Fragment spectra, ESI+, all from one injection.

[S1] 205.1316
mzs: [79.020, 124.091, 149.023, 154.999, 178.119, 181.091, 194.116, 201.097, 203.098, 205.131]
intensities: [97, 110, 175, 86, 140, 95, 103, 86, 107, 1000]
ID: Best ion formula, uncertain: C10H18N2NaO+. This ion alone may not settle the call. RT = 5.2 min

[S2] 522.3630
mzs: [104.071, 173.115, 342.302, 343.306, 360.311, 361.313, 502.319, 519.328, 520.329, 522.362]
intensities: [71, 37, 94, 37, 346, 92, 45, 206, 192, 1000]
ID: A weak lead: HexCer 20:0;O3, C26H51NO9, [M+H]+. RT = 5.2 min

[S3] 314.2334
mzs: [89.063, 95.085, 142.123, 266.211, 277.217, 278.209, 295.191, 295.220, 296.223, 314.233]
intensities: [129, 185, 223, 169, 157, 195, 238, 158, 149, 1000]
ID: Best ion formula, uncertain: C17H32NO4+. RT = 5.1 min

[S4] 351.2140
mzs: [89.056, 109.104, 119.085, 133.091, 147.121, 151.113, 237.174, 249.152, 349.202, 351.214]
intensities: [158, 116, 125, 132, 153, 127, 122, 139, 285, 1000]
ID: Best ion formula, uncertain: C18H32NaO5+. This ion alone may not settle the call. RT = 5.2 min

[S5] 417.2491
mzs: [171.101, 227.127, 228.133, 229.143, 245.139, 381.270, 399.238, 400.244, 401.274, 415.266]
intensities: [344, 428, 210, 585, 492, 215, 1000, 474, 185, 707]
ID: Best ion formula, uncertain: C21H37O8+. RT = 4.9 min.
Assigned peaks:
  m/z 171.101 C9H15O3+
  m/z 227.127 C12H19O4+
  m/z 229.143 C12H21O4+
  m/z 245.139 C12H21O5+
  m/z 399.238 C21H35O7+

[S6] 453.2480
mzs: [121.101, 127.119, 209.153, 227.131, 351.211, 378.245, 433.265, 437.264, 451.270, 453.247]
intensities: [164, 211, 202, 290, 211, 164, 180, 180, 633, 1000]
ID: Fragments with one fitting formula: 121.101 C9H13+. RT = 5.1 min

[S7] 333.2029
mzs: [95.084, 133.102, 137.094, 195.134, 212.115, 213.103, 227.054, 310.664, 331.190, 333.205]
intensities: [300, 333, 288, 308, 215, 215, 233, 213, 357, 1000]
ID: Best ion formula, uncertain: C18H30NaO4+. This ion alone may not settle the call. Some main peaks are unassigned, so the spectrum may be mixed. RT = 4.9 min

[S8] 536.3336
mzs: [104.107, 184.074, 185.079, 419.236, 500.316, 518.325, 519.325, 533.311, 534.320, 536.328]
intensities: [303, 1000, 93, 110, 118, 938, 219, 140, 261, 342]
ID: Likely formula C26H50NO8P ([M+H]+, ion C26H51NO8P+). Class: Glycerophospholipids. Estimated probability 0.74. RT = 5.0 min.
Assigned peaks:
  m/z 104.107 C5H14NO+
  m/z 184.074 C5H15NO4P+
  m/z 419.236 C24H36O4P+
  m/z 500.316 C26H47NO6P+
  m/z 518.325 C26H49NO7P+

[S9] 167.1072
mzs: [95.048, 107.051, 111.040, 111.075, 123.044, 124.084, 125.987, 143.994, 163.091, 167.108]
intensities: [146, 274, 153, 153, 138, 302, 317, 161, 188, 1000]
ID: Likely formula C10H14O2 ([M+H]+, ion C10H15O2+). RT = 5.3 min

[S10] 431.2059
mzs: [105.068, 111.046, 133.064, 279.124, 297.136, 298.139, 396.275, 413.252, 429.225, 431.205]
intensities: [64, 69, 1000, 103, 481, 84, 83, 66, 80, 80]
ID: Best ion formula, uncertain: C24H31O7+. A better scan would help confirm this. Estimated probability 0.73. RT = 5.2 min.
Assigned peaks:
  m/z 133.064 C9H9O+
  m/z 279.124 C15H19O5+
  m/z 431.205 C24H31O7+ (precursor)

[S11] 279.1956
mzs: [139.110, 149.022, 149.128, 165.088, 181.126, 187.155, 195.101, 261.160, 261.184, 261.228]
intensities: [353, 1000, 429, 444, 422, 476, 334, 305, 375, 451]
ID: Neutral losses: H2O to 261.184. RT = 5.1 min

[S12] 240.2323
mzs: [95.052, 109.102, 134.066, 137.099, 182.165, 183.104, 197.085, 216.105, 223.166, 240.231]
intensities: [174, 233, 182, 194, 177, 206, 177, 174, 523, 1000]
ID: Best ion formula, uncertain: C15H30NO+. Some main peaks are unassigned, so the spectrum may be mixed. RT = 4.9 min

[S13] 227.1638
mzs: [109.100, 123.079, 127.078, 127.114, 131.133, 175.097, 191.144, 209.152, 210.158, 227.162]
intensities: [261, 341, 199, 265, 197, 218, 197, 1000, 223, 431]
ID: Ion formula C13H23O3+; adduct and structure open. Some main peaks are unassigned, so the spectrum may be mixed. RT = 5.2 min

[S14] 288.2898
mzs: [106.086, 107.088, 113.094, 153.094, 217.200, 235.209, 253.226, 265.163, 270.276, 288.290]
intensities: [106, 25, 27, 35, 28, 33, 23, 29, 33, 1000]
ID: Best ion formula, uncertain: C17H38NO2+. RT = 5.2 min

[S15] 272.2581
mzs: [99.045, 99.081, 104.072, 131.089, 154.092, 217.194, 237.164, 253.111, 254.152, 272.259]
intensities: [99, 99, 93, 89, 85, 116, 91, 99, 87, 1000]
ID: Best ion formula, uncertain: C16H34NO2+. RT = 5.2 min

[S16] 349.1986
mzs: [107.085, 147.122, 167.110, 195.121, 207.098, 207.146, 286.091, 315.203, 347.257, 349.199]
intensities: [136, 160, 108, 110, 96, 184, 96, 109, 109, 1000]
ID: Best ion formula, uncertain: C18H30NaO5+. This ion alone may not settle the call. RT = 5.1 min

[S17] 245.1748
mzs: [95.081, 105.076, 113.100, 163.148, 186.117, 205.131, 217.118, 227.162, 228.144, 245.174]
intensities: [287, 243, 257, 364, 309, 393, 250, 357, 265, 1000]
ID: Best ion formula, uncertain: C13H25O4+. Some main peaks are unassigned, so the spectrum may be mixed. RT = 4.9 min

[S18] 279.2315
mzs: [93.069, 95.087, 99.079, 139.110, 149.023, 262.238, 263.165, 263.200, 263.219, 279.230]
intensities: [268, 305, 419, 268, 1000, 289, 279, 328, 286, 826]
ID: Ion formula C18H31O2+; adduct and structure open. A better scan would help confirm this. Some main peaks are unassigned, so the spectrum may be mixed. RT = 5.2 min

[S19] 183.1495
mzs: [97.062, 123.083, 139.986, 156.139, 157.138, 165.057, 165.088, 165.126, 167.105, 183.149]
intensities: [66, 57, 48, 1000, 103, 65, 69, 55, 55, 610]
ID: Best ion formula, uncertain: C10H19N2O+. Estimated probability 0.59. RT = 5.1 min.
Assigned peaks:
  m/z 156.139 C9H18NO+
  m/z 183.149 C10H19N2O+ (precursor)

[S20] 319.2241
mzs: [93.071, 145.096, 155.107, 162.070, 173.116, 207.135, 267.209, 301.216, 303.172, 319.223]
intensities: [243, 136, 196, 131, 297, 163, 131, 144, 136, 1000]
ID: Best ion formula, uncertain: C18H32NaO3+. This ion alone may not settle the call. RT = 5.2 min

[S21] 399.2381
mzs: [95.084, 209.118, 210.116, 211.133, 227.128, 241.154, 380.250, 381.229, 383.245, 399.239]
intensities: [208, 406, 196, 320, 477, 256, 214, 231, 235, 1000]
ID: Best ion formula, uncertain: C21H35O7+. RT = 5.0 min

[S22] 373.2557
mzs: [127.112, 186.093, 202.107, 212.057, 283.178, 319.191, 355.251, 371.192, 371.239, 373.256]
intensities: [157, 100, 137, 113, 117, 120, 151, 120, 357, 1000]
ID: Fragments with one fitting formula: 127.112 C8H15O+. RT = 4.9 min

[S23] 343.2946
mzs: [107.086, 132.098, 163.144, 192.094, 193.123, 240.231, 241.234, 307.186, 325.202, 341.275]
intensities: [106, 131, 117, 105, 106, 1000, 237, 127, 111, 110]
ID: Best ion formula, uncertain: C19H39N2O3+. A better scan would help confirm this. RT = 5.0 min

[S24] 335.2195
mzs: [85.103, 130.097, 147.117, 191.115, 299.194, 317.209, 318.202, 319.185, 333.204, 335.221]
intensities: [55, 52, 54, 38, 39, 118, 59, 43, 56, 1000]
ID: Best ion formula, uncertain: C18H32NaO4+. RT = 5.0 min

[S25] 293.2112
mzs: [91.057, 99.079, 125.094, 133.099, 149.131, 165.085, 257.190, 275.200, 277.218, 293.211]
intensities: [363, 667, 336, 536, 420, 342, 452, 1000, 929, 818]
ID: Ion formula C18H29O3+; adduct and structure open. RT = 5.3 min

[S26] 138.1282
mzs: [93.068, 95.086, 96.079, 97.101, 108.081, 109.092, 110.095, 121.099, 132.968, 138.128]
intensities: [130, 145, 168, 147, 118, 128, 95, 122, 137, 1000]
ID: Ion formula C9H16N+; adduct and structure open. A better scan would help confirm this. RT = 5.0 min

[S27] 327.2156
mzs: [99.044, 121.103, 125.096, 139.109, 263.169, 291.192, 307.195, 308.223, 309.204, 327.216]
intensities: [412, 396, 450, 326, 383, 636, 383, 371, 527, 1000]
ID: Best ion formula, uncertain: C18H31O5+. A better scan would help confirm this. Some main peaks are unassigned, so the spectrum may be mixed. RT = 5.0 min

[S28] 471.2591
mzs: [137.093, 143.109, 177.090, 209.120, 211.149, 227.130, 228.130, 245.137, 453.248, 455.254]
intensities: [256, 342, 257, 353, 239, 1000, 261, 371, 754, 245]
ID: Neutral losses: H2O to 453.248. Tentative formulas, best first: C23H36N4NaO5+ 0.09. RT = 5.1 min

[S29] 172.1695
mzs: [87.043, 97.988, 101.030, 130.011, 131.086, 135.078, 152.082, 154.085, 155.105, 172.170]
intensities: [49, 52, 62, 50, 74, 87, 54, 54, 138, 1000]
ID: Best ion formula, uncertain: C10H22NO+. A better scan would help confirm this. RT = 5.1 min

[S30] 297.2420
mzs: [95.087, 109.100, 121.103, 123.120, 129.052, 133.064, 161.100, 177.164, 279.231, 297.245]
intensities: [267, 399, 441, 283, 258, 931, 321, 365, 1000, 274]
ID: Ion formula C18H33O3+; adduct and structure open. A better scan would help confirm this. Some main peaks are unassigned, so the spectrum may be mixed. RT = 5.2 min

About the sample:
Listed for the study as a whole: Homo sapiens, environmental samples
Mass spectrometer: maXis
Preparation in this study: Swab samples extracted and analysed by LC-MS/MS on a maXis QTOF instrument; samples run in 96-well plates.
Material: house wall surface
Data set: Amazon skin and environmental samples
